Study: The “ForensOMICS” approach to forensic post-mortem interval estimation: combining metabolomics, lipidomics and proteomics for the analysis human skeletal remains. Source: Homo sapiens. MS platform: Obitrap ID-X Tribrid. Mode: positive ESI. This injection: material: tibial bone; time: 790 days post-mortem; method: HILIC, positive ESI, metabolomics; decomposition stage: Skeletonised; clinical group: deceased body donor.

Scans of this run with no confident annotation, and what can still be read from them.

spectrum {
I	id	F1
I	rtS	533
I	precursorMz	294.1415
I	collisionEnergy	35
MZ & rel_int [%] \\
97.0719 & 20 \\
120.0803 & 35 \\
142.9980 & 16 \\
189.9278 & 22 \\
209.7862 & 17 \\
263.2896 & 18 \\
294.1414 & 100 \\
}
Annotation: Ion formula C12H21N3NaO4+; adduct and structure open. Another ion of the same compound would help confirm this.

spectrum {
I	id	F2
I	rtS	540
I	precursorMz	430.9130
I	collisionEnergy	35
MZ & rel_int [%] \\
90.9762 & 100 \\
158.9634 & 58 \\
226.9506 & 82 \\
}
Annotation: Reads as salt cluster ion (C6H6O12Na7+).

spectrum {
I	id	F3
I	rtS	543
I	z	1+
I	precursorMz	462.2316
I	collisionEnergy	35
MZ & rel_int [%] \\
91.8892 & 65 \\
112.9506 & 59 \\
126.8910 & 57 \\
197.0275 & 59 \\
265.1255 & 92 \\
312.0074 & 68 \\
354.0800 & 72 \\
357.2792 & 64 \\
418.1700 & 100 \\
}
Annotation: Ion formula C20H33N5NaO6+; adduct and structure open. Another ion of the same compound would help confirm this. Some main peaks are unassigned, so the spectrum may be mixed.

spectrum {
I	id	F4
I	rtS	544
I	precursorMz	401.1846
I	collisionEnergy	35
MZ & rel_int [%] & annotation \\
70.0647 & 100 & C4H8N+ \\
71.0038 & 22 &  \\
89.0591 & 52 &  \\
116.0700 & 46 & C5H10NO2+ \\
129.1016 & 36 & C6H13N2O+ \\
133.0846 & 32 &  \\
153.1017 & 75 & C8H13N2O+ \\
173.0911 & 66 & C7H13N2O3+ \\
201.1050 & 49 & C9H17N2OS+ \\
229.0993 & 53 & C10H17N2O2S+ \\
232.8847 & 24 &  \\
244.2531 & 24 &  \\
249.9889 & 24 &  \\
252.8905 & 26 &  \\
286.1211 & 37 & C12H20N3O3S+ \\
401.1829 & 43 & precursor \\
}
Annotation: C17H29N4O5S+; most likely C17H28N4O5S as [M+H]+. No structure assigned.
Possible structures for C17H28N4O5S [M+H]+ (probability): CSCCC(NC(=O)C1CCCN1)C(=O)NCC(=O)N1CCCC1C(=O)O (in silico) (0.16); other (0.84)

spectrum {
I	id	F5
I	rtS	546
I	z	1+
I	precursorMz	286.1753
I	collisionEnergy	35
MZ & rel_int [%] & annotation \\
60.8880 & 34 &  \\
60.9025 & 33 &  \\
70.0647 & 100 & C4H8N+ \\
74.9174 & 32 &  \\
78.0829 & 40 &  \\
129.1017 & 43 & C6H13N2O+ \\
143.1171 & 34 & C7H15N2O+ \\
198.1632 & 32 &  \\
}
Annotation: Tentative composition C13H24N3O4+. Likely class: Carboxylic acids and derivatives.

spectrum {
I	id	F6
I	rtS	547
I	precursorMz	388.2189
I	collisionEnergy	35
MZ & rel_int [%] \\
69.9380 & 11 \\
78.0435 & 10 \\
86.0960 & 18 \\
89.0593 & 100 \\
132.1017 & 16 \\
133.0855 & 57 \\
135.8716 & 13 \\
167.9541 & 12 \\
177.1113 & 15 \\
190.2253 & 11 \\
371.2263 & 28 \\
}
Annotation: No annotation. The spectrum may be mixed.

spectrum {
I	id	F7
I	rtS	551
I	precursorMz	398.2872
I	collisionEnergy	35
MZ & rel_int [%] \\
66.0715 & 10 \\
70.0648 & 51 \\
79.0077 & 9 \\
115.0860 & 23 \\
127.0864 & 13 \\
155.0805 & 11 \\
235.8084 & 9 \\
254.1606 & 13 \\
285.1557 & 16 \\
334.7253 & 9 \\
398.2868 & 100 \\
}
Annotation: No confident match or formula.

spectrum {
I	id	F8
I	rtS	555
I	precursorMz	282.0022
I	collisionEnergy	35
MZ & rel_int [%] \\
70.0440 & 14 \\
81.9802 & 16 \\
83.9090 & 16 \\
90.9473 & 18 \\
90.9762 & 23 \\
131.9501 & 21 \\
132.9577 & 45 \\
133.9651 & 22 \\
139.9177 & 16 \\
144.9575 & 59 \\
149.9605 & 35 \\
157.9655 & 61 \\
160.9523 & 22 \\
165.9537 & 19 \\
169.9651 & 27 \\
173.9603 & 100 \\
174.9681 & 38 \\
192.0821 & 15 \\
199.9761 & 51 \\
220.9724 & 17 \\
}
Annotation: Likely inorganic or metal-containing ion.

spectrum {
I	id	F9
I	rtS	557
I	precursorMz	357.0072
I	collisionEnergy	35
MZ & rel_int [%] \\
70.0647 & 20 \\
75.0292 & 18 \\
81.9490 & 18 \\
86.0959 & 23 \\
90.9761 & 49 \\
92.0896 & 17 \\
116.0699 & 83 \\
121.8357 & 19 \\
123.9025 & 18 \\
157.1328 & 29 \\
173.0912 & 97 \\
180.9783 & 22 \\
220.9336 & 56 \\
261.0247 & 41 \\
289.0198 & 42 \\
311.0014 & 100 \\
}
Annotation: Mass differences fit CH2O2 to 311.0014. Tentative formulas, best first: C13H14BrN2O5+, score 0.13.

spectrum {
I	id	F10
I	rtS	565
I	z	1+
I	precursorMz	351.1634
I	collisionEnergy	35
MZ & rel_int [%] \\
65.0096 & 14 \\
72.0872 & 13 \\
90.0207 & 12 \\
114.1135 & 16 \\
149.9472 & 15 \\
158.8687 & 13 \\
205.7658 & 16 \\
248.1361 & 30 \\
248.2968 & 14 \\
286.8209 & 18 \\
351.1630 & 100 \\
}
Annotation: Ion formula C14H24N4NaO5+; adduct and structure open. Another ion of the same compound would help confirm this.

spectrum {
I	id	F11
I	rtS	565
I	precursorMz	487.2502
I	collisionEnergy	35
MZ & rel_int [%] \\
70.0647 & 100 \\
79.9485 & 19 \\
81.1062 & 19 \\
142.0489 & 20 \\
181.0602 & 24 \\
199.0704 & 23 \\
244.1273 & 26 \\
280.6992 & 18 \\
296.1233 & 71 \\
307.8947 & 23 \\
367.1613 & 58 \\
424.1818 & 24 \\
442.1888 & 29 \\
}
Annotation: Not annotated.

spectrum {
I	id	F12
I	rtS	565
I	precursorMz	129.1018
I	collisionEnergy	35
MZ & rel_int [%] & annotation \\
72.8907 & 11 &  \\
84.0804 & 30 & C5H10N+ \\
112.0989 & 97 &  \\
119.8659 & 12 &  \\
129.1016 & 100 & precursor \\
}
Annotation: C6H13N2O+; most likely C6H12N2O as [M+H]+. No structure assigned.
Possible structures for C6H12N2O [M+H]+ (probability): 3-hydroxy-3,8-diazabicyclo[3.2.1]octane, ON1CC2CCC(C1)N2 (0.08); NC1CCCCNC1=O (0.08); other (0.84)

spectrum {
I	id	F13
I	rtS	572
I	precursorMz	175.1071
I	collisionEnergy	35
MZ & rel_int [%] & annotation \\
55.0539 & 25 & C4H7+ \\
57.0569 & 2 &  \\
58.9173 & 2 &  \\
72.0803 & 100 & C4H10N+ \\
116.8738 & 2 &  \\
}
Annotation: Tentatively Gly-Val, CC(C)C(NC(=O)CN)C(=O)O or a related isomer (C7H14N2O3, [M+H]+).
Possible structures for C7H14N2O3 [M+H]+ (probability): Gly-Val, CC(C)C(NC(=O)CN)C(=O)O (0.54); Glycylnorvaline, CCCC(NC(=O)CN)C(=O)O (0.04); other (0.42)

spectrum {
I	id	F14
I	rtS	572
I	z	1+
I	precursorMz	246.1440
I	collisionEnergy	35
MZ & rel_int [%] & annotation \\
55.0538 & 8 & C4H7+ \\
72.0804 & 100 & C4H10N+ \\
78.0890 & 5 &  \\
97.0847 & 5 &  \\
106.9099 & 6 &  \\
143.1172 & 28 & C7H15N2O+ \\
233.8188 & 5 &  \\
}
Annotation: C10H20N3O4+; most likely C10H19N3O4 as [M+H]+. No structure assigned.
Possible structures for C10H19N3O4 [M+H]+ (probability): Ala-Val-Gly, CC(N)C(=O)NC(C(=O)NCC(=O)O)C(C)C (0.11); other (0.89)

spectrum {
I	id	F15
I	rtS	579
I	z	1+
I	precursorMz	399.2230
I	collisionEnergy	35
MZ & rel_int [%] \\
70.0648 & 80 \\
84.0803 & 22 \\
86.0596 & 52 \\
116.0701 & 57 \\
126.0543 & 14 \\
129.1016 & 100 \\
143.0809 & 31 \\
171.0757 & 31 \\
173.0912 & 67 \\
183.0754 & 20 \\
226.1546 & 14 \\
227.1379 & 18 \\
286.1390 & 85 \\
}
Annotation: Tentative formulas, best first: C18H31N4O6+, score 0.62. The first would be C18H30N4O6 as [M+H]+. Under C18H31N4O6+: assigned ions: 286.1390 C12H20N3O5+, 227.1379 C11H19N2O3+, 226.1546 C11H20N3O2+, 183.0754 C8H11N2O3+, 173.0912 C7H13N2O3+, 171.0757 C7H11N2O3+, 143.0809 C6H11N2O2+, 129.1016 C6H13N2O+, 126.0543 C6H8NO2+, 116.0701 C5H10NO2+, 86.0596 C4H8NO+, 84.0803 C5H10N+, 70.0648 C4H8N+.
